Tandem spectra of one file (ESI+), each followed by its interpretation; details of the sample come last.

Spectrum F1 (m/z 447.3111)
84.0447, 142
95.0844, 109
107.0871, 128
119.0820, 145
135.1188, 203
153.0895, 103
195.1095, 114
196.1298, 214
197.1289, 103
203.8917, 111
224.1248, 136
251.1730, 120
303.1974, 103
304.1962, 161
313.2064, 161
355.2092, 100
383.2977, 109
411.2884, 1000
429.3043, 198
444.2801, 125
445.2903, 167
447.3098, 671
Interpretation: Composition C27H43O5+; not identified further. Retention time: 4.7 min.

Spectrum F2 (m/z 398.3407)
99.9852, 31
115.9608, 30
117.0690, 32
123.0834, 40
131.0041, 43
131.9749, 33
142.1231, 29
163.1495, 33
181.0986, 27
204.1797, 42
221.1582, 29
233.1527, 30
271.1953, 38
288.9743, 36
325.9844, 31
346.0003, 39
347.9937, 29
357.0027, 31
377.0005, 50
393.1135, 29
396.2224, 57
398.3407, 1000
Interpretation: Best ion formula, uncertain: C27H44NO+. A better scan would help confirm this. Retention time: 4.7 min.

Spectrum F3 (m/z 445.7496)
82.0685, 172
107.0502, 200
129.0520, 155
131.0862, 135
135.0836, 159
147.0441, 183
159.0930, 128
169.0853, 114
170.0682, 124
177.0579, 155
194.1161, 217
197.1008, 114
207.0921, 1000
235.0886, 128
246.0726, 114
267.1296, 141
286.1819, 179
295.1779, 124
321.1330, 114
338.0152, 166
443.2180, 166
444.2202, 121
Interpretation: Low-mass fragments fit 131.0862 C10H11+. No confident formula. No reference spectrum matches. Retention time: 4.5 min.

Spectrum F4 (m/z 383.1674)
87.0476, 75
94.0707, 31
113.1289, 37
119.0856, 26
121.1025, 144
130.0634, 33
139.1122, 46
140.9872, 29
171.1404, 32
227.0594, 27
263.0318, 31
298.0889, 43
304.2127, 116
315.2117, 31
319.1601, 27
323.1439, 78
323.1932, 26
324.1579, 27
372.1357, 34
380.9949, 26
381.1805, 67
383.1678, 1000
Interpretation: Best ion formula, uncertain: C17H28NaO8+. A better scan would help confirm this. Retention time: 4.7 min.

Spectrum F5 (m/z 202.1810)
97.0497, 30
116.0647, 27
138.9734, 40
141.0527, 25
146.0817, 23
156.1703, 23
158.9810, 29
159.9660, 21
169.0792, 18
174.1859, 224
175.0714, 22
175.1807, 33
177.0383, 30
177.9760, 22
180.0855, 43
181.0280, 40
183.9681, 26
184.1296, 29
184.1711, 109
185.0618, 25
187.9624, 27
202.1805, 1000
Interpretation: Composition C11H24NO2+; not identified further. A better scan would help confirm this. Retention time: 4.5 min.

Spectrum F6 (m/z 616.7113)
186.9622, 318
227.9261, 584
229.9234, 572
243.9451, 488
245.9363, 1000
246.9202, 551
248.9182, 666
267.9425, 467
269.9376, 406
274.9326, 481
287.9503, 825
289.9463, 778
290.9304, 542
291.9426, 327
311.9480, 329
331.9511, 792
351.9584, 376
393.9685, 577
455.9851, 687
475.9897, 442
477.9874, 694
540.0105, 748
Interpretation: Likely inorganic or metal-containing ion. A better scan would help confirm this. Confidence 0.78. Retention time: 4.7 min.

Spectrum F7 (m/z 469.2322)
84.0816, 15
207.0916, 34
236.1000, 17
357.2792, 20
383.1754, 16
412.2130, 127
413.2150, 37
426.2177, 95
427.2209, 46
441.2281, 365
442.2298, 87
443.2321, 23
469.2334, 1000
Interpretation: Composition C25H30N6NaO2+; not identified further. Retention time: 4.5 min.

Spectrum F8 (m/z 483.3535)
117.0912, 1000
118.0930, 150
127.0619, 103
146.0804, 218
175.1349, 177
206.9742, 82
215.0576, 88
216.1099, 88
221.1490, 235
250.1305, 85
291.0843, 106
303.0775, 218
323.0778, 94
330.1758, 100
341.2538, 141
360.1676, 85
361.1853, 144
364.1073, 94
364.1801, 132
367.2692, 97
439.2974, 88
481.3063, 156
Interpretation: [M+H]+ of C24H50O9; best candidate, uncertain: PPG (8), CC(O)COC(C)COC(C)COC(C)COC(C)COC(C)COC(C)COC(C)CO. Some main peaks are unassigned, so the spectrum may be mixed. Retention time: 4.5 min.

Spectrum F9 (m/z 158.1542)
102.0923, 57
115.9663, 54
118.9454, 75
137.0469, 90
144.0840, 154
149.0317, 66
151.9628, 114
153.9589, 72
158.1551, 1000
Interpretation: Best ion formula, uncertain: C9H20NO+. Retention time: 4.5 min.

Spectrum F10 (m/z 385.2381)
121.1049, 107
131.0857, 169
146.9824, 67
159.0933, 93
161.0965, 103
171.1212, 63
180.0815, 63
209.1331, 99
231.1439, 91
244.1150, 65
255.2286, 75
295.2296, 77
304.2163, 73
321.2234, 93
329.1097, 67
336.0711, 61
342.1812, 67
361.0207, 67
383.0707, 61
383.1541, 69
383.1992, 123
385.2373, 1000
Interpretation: Best ion formula, uncertain: C24H33O4+. Retention time: 4.8 min.

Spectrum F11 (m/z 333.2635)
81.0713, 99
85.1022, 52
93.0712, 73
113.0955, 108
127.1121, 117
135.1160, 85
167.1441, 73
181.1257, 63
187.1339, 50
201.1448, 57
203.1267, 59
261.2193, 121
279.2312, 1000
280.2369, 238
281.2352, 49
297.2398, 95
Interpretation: C18H37O5+; most likely C18H36O5 as [M+H]+. No structure assigned. A better scan would help confirm this. Confidence 0.76. Retention time: 4.9 min.
Peak assignments: 279.2312 = C18H31O2+ (3 H2O lost) | 261.2193 = C18H29O+ (H8O4 lost) | 203.1267 = C10H19O4+ (C8H18O lost) | 135.1160 = C10H15+ (C8H22O5 lost) | 127.1121 = C8H15O+ | 113.0955 = C7H13O+

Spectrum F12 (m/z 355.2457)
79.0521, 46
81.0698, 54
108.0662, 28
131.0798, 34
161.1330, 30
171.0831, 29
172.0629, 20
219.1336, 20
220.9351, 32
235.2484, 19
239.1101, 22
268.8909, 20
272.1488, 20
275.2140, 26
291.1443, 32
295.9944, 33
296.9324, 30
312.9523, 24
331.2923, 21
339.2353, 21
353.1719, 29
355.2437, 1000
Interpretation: Composition C18H36NaO5+; not identified further. Another ion of the same compound would help confirm this. Retention time: 4.9 min.

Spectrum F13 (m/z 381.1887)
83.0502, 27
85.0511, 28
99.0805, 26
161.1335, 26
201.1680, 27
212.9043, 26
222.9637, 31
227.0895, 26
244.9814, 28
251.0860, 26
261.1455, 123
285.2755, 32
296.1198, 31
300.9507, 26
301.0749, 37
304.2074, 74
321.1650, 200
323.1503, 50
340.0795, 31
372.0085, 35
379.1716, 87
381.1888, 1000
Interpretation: Best ion formula, uncertain: C18H30NaO7+. Retention time: 4.8 min.

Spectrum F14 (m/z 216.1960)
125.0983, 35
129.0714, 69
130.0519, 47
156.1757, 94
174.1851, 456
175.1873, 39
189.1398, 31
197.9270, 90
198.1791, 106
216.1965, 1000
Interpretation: C12H26NO2+; most likely C12H25NO2 as [M+H]+. No structure assigned. Likely class: Carboxylic acids and derivatives. A better scan would help confirm this. Confidence 0.93. Retention time: 4.6 min.
Peak assignments: 216.1965 = precursor | 174.1851 = C10H24NO+ (C2H2O lost)
Possible structures for C12H25NO2 [M+H]+ (probability): CCCCCCCCN(CCO)C(C)=O (in silico), p=18% | not listed, p=82%

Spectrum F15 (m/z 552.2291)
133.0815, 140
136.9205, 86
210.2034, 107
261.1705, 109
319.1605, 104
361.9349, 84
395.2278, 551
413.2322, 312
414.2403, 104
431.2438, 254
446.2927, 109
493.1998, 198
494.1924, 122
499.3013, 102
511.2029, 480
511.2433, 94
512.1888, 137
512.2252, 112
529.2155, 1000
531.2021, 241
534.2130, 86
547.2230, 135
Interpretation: No confident formula. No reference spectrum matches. Retention time: 4.7 min.

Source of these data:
Sample origin: Homo sapiens
MS platform: maXis impact HD
Preparation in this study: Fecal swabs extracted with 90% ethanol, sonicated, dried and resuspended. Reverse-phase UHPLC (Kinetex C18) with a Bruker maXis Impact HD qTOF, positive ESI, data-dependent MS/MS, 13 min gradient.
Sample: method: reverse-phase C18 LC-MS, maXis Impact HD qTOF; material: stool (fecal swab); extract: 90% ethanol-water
Title: American Gut Phase 1 - Metabolomics
Keywords: human, stool, fecal, metabolome
